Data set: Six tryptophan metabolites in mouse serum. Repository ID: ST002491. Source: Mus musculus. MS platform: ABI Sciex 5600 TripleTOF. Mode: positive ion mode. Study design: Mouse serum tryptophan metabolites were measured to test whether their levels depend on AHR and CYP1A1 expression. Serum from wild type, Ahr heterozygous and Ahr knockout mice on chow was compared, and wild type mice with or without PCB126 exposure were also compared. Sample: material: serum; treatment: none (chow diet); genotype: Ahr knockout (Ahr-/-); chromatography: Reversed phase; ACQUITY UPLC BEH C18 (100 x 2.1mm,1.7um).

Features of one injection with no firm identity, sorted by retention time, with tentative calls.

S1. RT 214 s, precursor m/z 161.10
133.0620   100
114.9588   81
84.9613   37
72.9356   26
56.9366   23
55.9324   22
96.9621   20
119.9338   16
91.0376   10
Likely inorganic or metal-containing ion. Confidence 0.80.

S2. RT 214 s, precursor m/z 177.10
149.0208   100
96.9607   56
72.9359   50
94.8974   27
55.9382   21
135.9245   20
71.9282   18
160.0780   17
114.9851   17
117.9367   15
Likely inorganic or metal-containing ion. This scan alone may not settle the call. Confidence 0.78.

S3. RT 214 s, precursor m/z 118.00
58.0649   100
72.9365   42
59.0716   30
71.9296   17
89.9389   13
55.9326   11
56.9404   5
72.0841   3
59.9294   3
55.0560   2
Likely inorganic or metal-containing ion. Confidence 0.80.

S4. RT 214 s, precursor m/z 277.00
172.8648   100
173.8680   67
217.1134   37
Likely inorganic or metal-containing ion. This scan alone may not settle the call. Confidence 0.78.

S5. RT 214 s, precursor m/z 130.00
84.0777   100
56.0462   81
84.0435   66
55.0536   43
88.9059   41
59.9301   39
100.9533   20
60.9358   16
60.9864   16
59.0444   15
Likely inorganic or metal-containing ion. This scan alone may not settle the call. Confidence 0.78.

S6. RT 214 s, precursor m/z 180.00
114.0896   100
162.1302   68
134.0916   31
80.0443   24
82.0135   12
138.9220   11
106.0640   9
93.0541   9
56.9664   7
Likely inorganic or metal-containing ion. This scan alone may not settle the call. Confidence 0.78.

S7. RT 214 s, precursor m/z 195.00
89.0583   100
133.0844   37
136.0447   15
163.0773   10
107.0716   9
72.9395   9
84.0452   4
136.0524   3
Likely inorganic or metal-containing ion. This scan alone may not settle the call. Confidence 0.78.

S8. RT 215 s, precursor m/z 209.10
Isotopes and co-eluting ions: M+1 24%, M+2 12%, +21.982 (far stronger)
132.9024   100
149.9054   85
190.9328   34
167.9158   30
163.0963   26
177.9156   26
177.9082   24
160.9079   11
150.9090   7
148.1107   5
Likely inorganic or metal-containing ion. Confidence 0.80.

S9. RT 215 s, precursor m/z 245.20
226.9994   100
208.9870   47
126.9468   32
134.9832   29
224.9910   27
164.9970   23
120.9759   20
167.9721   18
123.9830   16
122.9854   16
Likely inorganic or metal-containing ion. This scan alone may not settle the call. Confidence 0.78.

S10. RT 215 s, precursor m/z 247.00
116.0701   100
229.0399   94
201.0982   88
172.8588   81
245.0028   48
Likely inorganic or metal-containing ion. This scan alone may not settle the call. Confidence 0.78.

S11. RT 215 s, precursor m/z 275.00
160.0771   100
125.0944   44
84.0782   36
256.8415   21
Likely inorganic or metal-containing ion. This scan alone may not settle the call. Confidence 0.78.

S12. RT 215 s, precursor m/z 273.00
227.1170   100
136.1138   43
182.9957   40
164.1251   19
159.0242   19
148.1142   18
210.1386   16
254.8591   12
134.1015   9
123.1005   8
Likely inorganic or metal-containing ion. This scan alone may not settle the call. Confidence 0.78.

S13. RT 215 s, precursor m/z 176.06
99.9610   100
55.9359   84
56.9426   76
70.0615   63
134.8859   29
Likely inorganic or metal-containing ion. This scan alone may not settle the call. Confidence 0.78.

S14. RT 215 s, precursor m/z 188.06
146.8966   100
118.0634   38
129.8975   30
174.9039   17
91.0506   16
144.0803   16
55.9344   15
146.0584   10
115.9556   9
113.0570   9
Likely inorganic or metal-containing ion. Confidence 0.80.

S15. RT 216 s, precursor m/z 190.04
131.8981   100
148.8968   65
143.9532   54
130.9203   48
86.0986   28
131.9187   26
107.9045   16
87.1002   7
Likely inorganic or metal-containing ion. This scan alone may not settle the call. Confidence 0.78.

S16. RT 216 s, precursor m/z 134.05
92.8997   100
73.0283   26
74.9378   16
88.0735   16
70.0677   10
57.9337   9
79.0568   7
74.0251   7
Likely inorganic or metal-containing ion. This scan alone may not settle the call. Confidence 0.78.

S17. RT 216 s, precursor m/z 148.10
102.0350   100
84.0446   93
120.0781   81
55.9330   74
Likely inorganic or metal-containing ion. This scan alone may not settle the call. Confidence 0.78.

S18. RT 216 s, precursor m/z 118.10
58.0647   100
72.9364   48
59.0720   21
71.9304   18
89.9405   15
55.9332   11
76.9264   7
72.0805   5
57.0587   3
No confident match or formula.

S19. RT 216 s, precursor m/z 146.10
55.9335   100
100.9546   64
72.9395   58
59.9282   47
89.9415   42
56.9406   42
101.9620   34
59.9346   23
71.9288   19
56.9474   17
Likely inorganic or metal-containing ion. Confidence 0.80.

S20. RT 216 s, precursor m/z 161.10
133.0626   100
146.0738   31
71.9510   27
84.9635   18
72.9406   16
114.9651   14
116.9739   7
Likely inorganic or metal-containing ion. This scan alone may not settle the call. Confidence 0.78.

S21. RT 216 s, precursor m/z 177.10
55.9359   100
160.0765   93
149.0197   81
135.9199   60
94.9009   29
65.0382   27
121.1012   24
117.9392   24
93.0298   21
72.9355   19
Likely inorganic or metal-containing ion. This scan alone may not settle the call. Confidence 0.78.

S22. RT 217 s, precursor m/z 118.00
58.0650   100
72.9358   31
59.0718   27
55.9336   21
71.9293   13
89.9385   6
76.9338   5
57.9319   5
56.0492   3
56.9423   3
Likely inorganic or metal-containing ion. This scan alone may not settle the call. Confidence 0.78.

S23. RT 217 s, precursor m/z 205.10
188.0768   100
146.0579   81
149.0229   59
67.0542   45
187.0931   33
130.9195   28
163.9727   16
Low-mass fragments fit 67.0542 C5H7+.

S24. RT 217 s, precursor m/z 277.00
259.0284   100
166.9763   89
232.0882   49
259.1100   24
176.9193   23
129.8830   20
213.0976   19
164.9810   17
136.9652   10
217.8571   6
Likely inorganic or metal-containing ion. This scan alone may not settle the call. Confidence 0.78.

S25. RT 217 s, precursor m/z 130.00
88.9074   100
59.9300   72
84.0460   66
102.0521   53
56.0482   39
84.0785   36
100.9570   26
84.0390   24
Likely inorganic or metal-containing ion. This scan alone may not settle the call. Confidence 0.78.

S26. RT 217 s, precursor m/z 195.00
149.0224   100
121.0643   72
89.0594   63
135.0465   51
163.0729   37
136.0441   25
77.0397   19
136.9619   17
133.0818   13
Likely inorganic or metal-containing ion. This scan alone may not settle the call. Confidence 0.78.

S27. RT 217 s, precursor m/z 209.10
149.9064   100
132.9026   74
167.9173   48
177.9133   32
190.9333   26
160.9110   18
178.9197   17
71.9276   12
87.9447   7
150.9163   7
Likely inorganic or metal-containing ion. Confidence 0.80. The spectrum may be mixed.

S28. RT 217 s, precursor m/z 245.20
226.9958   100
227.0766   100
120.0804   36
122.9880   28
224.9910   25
Likely inorganic or metal-containing ion. This scan alone may not settle the call. Confidence 0.78.

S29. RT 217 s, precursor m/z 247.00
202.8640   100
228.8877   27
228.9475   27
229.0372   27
Likely inorganic or metal-containing ion. This scan alone may not settle the call. Confidence 0.78.

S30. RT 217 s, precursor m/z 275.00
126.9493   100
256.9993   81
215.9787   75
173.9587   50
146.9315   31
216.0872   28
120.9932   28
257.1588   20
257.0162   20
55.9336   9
Likely inorganic or metal-containing ion. This scan alone may not settle the call. Confidence 0.78.
